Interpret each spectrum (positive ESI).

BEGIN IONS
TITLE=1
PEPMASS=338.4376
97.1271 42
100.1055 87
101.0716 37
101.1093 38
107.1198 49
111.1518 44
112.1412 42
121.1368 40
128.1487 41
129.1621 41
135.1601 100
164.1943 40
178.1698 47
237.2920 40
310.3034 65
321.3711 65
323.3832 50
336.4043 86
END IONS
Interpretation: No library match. No confident formula. Small ions: 101.0716 C4H9N2O+. Eluted at 520 s.

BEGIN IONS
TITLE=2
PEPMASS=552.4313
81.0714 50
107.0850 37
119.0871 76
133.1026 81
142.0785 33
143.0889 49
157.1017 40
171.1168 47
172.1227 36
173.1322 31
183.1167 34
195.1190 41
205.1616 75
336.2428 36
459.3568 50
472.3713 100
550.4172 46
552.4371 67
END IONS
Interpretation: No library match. No confident formula. Small ions: 157.1017 C12H13+, 133.1026 C10H13+, 119.0871 C9H11+. Eluted at 477 s.

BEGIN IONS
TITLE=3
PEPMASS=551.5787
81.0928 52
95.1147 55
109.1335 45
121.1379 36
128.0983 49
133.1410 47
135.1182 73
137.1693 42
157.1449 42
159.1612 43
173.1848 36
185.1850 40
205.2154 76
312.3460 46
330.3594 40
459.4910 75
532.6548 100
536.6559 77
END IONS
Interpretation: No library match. No confident formula. Small ions: 159.1612 C7H19N4+, 157.1449 C7H17N4+, 135.1182 C10H15+. Eluted at 521 s.

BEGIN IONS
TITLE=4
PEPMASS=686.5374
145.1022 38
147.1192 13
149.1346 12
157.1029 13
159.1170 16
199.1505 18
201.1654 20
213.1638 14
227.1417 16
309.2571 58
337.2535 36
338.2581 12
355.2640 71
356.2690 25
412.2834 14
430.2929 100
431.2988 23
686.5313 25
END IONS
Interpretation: Composition C42H72NO6+; not identified further. A better scan would help confirm this. Eluted at 504 s.

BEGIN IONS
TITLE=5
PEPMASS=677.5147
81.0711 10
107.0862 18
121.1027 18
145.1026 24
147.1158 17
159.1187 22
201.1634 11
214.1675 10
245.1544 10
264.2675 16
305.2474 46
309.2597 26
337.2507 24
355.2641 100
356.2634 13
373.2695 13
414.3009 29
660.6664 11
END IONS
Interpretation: Best ion formula, uncertain: C42H70NaO5+. Eluted at 506 s.
Peaks: 337.2507: C22H34NaO+ | 309.2597: C23H33+ | 305.2474: C18H34NaO2+ | 245.1544: C16H21O2+ | 159.1187: C12H15+ | 145.1026: C11H13+ | 121.1027: C9H13+ | 107.0862: C8H11+ | 81.0711: C6H9+

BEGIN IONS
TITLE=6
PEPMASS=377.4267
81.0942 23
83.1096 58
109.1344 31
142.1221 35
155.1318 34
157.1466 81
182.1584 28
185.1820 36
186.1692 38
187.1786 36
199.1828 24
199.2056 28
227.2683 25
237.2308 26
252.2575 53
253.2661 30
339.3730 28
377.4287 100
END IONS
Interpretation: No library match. No confident formula. Eluted at 523 s.

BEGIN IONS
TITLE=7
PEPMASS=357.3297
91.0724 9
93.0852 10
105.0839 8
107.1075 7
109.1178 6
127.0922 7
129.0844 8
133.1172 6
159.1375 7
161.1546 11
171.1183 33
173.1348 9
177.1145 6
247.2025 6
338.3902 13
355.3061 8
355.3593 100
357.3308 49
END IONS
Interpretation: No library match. No confident formula. Small ions: 171.1183 C13H15+. Eluted at 524 s.

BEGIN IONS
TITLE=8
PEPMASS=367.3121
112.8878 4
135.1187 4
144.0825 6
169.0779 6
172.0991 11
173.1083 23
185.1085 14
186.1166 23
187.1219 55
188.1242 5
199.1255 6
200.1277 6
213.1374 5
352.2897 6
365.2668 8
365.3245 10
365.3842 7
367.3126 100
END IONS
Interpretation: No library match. No confident formula. Small ions: 173.1083 C11H13N2+, 144.0825 C10H10N+. Eluted at 508 s.

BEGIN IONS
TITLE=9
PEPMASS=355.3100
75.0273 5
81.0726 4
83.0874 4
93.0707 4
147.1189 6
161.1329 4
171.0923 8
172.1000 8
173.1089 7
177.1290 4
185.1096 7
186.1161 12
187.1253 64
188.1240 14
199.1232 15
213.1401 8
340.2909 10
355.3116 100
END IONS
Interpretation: Best ion formula, uncertain: C22H40N2Na+. This ion alone may not settle the call. Eluted at 516 s.

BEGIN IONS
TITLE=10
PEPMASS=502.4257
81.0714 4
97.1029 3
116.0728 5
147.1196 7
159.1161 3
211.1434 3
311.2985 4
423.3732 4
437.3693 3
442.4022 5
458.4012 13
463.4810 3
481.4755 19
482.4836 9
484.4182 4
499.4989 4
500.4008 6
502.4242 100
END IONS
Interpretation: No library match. No confident formula. Losses from the precursor: H2O to 484.4182. Eluted at 499 s.

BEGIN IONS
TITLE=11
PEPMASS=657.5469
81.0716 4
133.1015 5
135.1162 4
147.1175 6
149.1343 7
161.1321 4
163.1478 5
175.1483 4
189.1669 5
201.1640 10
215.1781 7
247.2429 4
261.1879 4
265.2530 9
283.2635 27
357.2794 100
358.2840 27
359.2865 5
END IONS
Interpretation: C42H73O5+; most likely C42H72O5 as [M+H]+. No structure assigned. Eluted at 468 s.
Peaks: 357.2794: C24H37O2+ | 283.2635: C18H35O2+ | 265.2530: C18H33O+ | 261.1879: C17H25O2+ | 247.2429: C18H31+ | 201.1640: C15H21+ | 175.1483: C13H19+ | 149.1343: C11H17+ | 147.1175: C11H15+ | 133.1015: C10H13+
Structure candidates for C42H72O5 [M+H]+, most likely first: CCCCCCCCC=CCCCCCCCC(=O)OC1CCC2(C)C(CCC3C2CC(O)C2(C)C(C(C)CCC(=O)O)CCC32)C1 30% | CCCCCCCCC=CCCCCCCCC(=O)OC1CCC2(C)C(C1)CC(O)C1C2CCC2(C)C(C(C)CCC(=O)O)CCC12 (in silico) 7% | not listed 63%

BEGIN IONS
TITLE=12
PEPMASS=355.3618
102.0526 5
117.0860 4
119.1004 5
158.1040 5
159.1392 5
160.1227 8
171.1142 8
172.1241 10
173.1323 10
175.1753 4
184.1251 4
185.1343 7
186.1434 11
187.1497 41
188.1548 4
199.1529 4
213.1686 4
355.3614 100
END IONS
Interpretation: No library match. No confident formula. Eluted at 517 s.

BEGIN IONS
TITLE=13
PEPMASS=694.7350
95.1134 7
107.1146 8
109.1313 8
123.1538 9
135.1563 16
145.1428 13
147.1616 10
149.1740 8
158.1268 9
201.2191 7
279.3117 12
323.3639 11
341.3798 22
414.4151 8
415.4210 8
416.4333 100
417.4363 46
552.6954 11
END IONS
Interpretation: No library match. No confident formula. Small ions: 147.1616 C6H19N4+. Eluted at 521 s.

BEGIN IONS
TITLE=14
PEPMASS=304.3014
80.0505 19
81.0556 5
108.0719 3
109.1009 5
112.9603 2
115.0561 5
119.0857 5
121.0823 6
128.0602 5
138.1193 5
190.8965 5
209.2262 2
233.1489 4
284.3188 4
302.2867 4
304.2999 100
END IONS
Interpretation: [M]+ of C21H38N; a weak lead is Cetylpyridinium, CCCCCCCCCCCCCCCC[n+]1ccccc1 or something close to it. Eluted at 492 s.

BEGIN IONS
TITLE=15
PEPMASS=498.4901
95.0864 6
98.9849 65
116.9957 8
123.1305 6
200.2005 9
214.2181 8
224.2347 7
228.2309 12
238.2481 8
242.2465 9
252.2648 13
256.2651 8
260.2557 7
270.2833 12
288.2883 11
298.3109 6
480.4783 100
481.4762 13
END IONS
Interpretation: Composition C31H64NO3+; not identified further. A better scan would help confirm this. Eluted at 504 s.

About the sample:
Source: Homo sapiens
MS platform: maXis
Preparation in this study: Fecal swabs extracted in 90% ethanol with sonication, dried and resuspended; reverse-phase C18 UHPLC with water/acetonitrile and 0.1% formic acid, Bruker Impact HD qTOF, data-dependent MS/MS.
Extract: 90% ethanol
Material: feces (swab extract)
Data set: AMG 500 09202016
